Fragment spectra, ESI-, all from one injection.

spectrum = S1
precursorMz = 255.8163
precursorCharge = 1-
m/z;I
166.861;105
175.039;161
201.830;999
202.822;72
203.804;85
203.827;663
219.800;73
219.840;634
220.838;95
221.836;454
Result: Reads as inorganic or metal-containing ion. Confidence 0.80. RT = 1002 s Collision energy 18.

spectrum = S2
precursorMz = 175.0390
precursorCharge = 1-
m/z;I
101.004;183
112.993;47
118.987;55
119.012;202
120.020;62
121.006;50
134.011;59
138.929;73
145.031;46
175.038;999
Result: Ion formula probably C10H7O3-. A better scan would help confirm this. RT = 1012 s Collision energy 12.

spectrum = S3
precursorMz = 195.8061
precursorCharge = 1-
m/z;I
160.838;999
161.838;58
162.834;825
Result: Reads as inorganic or metal-containing ion. Confidence 0.80. RT = 1013 s Collision energy 13.2.

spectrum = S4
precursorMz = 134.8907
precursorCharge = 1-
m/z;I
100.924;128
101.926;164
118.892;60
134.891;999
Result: Reads as inorganic or metal-containing ion. Confidence 0.80. RT = 1018 s Collision energy 8.

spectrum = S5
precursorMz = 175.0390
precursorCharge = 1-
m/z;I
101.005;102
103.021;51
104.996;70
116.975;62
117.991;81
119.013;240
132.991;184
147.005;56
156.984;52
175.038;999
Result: Ion formula probably C10H7O3-. A better scan would help confirm this. RT = 1023 s Collision energy 12.

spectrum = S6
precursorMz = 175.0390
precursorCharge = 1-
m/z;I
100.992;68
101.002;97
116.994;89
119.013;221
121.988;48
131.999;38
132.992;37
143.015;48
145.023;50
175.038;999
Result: Likely calcium adduct ion: CaC4H11N2O3-. A better scan would help confirm this. Confidence 0.80. RT = 1034 s Collision energy 12.

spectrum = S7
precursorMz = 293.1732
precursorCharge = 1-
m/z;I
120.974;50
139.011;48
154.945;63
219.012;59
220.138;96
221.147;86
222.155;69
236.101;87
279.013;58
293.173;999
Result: Ion formula probably C17H25O4-. RT = 1039 s Collision energy 21.

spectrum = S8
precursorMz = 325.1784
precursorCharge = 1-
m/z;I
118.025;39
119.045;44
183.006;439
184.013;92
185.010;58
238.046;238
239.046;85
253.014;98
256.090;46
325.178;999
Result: Ion formula probably C21H25O3-. RT = 1040 s Collision energy 24.

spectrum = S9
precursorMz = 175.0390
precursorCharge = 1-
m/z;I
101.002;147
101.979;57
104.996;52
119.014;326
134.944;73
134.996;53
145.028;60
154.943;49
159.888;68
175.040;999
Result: Ion formula probably C10H7O3-. RT = 1056 s Collision energy 12.

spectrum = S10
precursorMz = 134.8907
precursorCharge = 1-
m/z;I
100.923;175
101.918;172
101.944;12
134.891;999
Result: Reads as inorganic or metal-containing ion. A better scan would help confirm this. Confidence 0.78. RT = 1059 s Collision energy 8.

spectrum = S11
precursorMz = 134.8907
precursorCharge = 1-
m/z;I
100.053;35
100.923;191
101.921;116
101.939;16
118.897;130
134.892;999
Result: Reads as inorganic or metal-containing ion. Confidence 0.80. RT = 1080 s Collision energy 8.

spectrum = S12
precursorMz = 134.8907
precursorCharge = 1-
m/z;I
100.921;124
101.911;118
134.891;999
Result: Reads as inorganic or metal-containing ion. Confidence 0.80. RT = 1092 s Collision energy 8.

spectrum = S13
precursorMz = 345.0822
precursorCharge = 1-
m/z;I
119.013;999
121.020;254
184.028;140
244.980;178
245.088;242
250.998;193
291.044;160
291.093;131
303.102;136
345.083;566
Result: Candidate ion formulas, none certain: C13H18N2O7P- (score 0.09, explains 68%). RT = 1127 s Collision energy 25.

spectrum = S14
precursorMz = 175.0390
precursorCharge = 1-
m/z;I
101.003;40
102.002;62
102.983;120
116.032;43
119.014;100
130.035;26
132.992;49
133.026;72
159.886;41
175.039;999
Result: Likely calcium adduct ion: CaC4H11N2O3-. A better scan would help confirm this. Confidence 0.80. RT = 1141 s Collision energy 12.

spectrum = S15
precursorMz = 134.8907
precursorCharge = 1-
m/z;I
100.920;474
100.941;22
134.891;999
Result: Reads as inorganic or metal-containing ion. A better scan would help confirm this. Confidence 0.78. RT = 1159 s Collision energy 8.

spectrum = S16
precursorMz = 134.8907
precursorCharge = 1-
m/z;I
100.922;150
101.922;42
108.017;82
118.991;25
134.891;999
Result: Reads as inorganic or metal-containing ion. A better scan would help confirm this. Confidence 0.78. RT = 1178 s Collision energy 8.

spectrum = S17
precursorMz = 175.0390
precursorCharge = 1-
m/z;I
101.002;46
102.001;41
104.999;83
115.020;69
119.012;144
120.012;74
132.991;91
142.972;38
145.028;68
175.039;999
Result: Ion formula probably C10H7O3-. A better scan would help confirm this. RT = 1182 s Collision energy 12.

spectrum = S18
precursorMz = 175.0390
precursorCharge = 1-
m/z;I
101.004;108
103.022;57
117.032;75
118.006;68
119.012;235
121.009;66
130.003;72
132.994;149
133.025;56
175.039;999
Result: Ion formula probably C10H7O3-. A better scan would help confirm this. RT = 1194 s Collision energy 12.

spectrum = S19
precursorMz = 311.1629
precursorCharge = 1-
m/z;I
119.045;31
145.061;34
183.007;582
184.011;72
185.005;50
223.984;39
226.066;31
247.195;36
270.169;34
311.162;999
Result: Ion formula probably C20H23O3-. Confidence 0.82. RT = 1197 s Collision energy 22.

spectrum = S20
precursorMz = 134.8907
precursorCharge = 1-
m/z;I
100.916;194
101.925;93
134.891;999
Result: Reads as inorganic or metal-containing ion. Confidence 0.80. RT = 1201 s Collision energy 8.

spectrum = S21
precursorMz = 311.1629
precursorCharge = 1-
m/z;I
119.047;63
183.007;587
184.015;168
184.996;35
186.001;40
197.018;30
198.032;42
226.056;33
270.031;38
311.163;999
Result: Ion formula probably C20H23O3-. A better scan would help confirm this. Confidence 0.83. RT = 1209 s Collision energy 22.

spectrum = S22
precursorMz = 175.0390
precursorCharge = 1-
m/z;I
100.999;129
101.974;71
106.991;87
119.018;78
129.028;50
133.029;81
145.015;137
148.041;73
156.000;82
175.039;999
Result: Ion formula probably C10H7O3-. RT = 1217 s Collision energy 12.

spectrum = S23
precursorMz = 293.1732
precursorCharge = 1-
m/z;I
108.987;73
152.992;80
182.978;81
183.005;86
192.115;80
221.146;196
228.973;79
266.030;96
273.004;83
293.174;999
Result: Ion formula probably C17H25O4-. RT = 1233 s Collision energy 21.

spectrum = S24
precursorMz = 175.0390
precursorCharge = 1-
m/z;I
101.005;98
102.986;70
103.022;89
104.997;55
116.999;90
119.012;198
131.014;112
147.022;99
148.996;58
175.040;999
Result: Ion formula probably C10H7O3-. RT = 1236 s Collision energy 12.

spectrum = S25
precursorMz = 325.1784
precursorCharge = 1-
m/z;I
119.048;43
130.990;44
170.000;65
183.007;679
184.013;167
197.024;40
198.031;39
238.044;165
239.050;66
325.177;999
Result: Ion formula probably C21H25O3-. Confidence 0.67. RT = 1243 s Collision energy 24.

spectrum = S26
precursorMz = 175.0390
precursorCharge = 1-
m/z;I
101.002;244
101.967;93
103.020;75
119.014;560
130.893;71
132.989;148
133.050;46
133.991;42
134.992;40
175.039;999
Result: Likely calcium adduct ion: CaC4H11N2O3-. Confidence 0.82. RT = 1247 s Collision energy 12.

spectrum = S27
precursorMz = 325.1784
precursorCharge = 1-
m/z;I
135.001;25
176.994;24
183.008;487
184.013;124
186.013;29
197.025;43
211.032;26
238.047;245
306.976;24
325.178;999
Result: Ion formula probably C21H25O3-. Confidence 0.63. RT = 1252 s Collision energy 24.

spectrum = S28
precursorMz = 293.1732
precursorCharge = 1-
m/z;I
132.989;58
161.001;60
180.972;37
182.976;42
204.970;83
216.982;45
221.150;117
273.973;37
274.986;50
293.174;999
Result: Ion formula probably C17H25O4-. RT = 1253 s Collision energy 21.

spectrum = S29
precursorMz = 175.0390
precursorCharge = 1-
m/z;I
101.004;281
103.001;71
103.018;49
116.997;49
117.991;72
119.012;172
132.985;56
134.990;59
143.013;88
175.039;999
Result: Composition C10H7O3-; not identified further. A better scan would help confirm this. RT = 1267 s Collision energy 12.

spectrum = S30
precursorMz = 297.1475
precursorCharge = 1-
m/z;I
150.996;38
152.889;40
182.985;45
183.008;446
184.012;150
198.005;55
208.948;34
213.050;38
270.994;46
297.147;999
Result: Ion formula probably C19H21O3-. Confidence 0.85. RT = 1271 s Collision energy 21.

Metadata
Sample origin: Homo sapiens
MS platform: Agilent 6550 QTOF
Material: follicular fluid
Method: HILIC negative mode
Run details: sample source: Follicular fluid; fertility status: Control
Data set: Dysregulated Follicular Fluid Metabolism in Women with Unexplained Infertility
